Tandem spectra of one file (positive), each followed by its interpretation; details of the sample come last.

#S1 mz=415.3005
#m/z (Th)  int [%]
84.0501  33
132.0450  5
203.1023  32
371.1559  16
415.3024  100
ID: Ion formula C21H44NaO6+; adduct and structure open. Another ion of the same compound would help confirm this. Elutes at 151 s.

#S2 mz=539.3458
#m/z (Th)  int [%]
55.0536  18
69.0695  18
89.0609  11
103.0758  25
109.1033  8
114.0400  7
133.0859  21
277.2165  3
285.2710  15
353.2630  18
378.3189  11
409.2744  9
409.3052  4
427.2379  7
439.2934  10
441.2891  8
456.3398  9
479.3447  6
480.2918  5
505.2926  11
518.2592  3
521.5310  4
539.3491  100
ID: Fragments with one fitting formula: 89.0609 C4H9O2+, 69.0695 C5H9+, 55.0536 C4H7+. Elutes at 169 s.

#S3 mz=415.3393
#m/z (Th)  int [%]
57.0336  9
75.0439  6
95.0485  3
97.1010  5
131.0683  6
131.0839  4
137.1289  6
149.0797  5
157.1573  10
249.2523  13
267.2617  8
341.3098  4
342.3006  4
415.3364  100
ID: Ion formula C24H47O5+; adduct and structure open. Likely class: Glycerolipids. A better scan would help confirm this. Elutes at 170 s.
Annotated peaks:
415.3364: C24H47O5+ (precursor)
157.1573: C10H21O+
149.0797: C6H13O4+
131.0839: C10H11+
131.0683: C6H11O3+
97.1010: C7H13+
95.0485: C6H7O+
75.0439: C3H7O2+
57.0336: C3H5O+

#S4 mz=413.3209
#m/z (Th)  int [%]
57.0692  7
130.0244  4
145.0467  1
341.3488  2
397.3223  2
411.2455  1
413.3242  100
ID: Ion formula probably C24H45O5+. A better scan would help confirm this. Elutes at 172 s.
Annotated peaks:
413.3242: C24H45O5+ (precursor)
57.0692: C4H9+

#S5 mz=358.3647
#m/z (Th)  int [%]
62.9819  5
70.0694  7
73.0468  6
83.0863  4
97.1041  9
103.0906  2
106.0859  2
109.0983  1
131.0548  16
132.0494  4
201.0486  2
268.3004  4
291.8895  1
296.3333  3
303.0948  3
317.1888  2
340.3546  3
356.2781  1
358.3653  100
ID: Ion formula C22H48NO2+; adduct and structure open. A better scan would help confirm this. Elutes at 175 s.

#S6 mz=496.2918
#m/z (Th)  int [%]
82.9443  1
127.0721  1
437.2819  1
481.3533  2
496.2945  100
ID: Ion formula probably C28H44NNaO3P+. Another ion of the same compound would help confirm this. Elutes at 177 s.

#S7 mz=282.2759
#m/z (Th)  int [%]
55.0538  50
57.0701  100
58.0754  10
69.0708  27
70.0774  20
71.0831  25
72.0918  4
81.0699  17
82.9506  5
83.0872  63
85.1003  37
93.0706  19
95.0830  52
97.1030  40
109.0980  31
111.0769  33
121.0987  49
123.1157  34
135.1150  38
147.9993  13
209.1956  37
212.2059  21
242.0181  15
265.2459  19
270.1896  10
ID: Ion formula C18H36NO+; adduct and structure open. A better scan would help confirm this. Elutes at 181 s.

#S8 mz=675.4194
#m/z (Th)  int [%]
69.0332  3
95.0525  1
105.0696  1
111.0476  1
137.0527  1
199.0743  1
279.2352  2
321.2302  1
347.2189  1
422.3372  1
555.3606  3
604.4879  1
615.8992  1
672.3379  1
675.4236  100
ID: Likely formula C40H60O7 ([M+Na]+, ion C40H60NaO7+). A better scan would help confirm this. Elutes at 195 s.
Annotated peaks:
675.4236: C40H60NaO7+ (precursor)
105.0696: C8H9+
69.0332: C4H5O+

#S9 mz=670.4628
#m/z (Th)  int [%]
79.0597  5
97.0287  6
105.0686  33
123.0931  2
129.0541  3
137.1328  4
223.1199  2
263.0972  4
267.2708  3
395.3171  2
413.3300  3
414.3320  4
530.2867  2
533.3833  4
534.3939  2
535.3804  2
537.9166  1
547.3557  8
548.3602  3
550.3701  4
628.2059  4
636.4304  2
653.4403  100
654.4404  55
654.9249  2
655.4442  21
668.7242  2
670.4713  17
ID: Ion formula probably C40H64NO7+. A better scan would help confirm this. Elutes at 195 s.
Annotated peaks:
670.4713: C40H64NO7+ (precursor)
654.4404: C39H60NO7+ (loss of CH4)
653.4403: C40H61O7+ (loss of NH3)
550.3701: C31H52NO7+
547.3557: C32H51O7+
533.3833: C32H53O6+
105.0686: C8H9+
97.0287: C5H5O2+

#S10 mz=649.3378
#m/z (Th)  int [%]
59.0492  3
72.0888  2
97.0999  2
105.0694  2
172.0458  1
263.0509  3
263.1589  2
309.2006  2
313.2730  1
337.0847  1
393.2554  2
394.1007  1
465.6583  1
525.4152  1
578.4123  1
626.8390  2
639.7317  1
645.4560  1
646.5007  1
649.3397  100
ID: Fragments with one fitting formula: 97.0999 C7H13+, 59.0492 C3H7O+. Elutes at 197 s.

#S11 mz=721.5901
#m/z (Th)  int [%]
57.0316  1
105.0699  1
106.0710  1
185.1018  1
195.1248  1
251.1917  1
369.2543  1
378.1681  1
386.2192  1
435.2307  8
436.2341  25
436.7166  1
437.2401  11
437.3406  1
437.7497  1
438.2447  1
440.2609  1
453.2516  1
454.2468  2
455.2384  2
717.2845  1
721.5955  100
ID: Ion formula probably C51H77O2+. A better scan would help confirm this. Elutes at 202 s.

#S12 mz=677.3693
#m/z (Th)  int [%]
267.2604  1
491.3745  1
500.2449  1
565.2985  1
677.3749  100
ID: Ion formula probably C41H49N4O5+. A better scan would help confirm this. Elutes at 206 s.

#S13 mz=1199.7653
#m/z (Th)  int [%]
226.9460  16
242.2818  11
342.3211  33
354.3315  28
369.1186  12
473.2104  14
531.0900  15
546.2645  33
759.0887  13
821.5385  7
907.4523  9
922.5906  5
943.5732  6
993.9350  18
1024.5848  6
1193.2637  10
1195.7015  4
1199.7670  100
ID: Ion formula C73H108NaO12+; adduct and structure open. A better scan would help confirm this. Elutes at 206 s.

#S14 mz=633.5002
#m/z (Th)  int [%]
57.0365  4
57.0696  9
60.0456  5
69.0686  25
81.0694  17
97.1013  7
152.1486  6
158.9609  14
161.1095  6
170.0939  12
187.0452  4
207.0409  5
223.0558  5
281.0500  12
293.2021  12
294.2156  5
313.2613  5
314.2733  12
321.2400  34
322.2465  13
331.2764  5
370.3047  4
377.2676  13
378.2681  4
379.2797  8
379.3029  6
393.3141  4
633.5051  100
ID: Fragments with one fitting formula: 97.1013 C7H13+, 69.0686 C5H9+, 60.0456 C2H6NO+, 57.0696 C4H9+. Elutes at 210 s.

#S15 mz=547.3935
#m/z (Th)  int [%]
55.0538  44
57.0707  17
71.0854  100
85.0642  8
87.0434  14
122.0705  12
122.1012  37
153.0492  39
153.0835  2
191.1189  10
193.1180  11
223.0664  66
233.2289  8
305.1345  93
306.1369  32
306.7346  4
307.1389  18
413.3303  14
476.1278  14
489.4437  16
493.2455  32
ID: Ion formula probably C33H55O6+. A better scan would help confirm this. Elutes at 210 s.

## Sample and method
Sample origin: Antarctic bacteria
Instrument: Agilent QTOF
Study design: Antarctic bacterial strains were grown in several culture media and exposed to elicitors (sodium nitroprusside, lipopolysaccharide, coculture) to activate silent secondary metabolite production. Ethyl acetate extracts were profiled by LC-QTOF-MS/MS and molecular networking, with uninoculated media as controls.
Treatment: untreated control
Medium: ISP2
Data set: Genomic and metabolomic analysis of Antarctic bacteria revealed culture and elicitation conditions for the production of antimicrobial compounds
